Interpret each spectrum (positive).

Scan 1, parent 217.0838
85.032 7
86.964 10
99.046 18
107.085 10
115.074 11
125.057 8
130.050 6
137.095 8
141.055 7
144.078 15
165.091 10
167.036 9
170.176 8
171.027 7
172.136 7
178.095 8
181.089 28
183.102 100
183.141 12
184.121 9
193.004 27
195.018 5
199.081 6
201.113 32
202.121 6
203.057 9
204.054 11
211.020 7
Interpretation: By mass alone: 130.050 C5H8NO3+, 107.085 C8H11+. Retention time: 84 s.

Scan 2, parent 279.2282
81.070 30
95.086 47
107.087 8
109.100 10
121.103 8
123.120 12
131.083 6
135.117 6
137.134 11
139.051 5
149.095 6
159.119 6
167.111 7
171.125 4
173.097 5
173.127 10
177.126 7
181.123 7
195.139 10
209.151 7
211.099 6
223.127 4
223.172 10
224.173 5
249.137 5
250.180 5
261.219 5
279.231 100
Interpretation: Unassigned. Retention time: 346 s.

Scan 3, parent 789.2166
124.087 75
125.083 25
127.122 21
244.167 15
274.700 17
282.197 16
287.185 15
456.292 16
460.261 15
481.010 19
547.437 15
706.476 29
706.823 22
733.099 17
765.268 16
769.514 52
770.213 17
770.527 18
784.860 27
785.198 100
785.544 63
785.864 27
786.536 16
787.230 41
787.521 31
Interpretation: By mass alone: 127.122 C7H15N2+, 124.087 C6H10N3+. Retention time: 607 s.

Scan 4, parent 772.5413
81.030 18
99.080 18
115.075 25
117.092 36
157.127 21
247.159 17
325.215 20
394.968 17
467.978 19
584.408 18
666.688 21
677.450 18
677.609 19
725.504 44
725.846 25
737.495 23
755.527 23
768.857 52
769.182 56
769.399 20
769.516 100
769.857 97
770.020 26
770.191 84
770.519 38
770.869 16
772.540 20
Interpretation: By mass alone: 115.075 C6H11O2+, 99.080 C6H11O+. Retention time: 616 s.
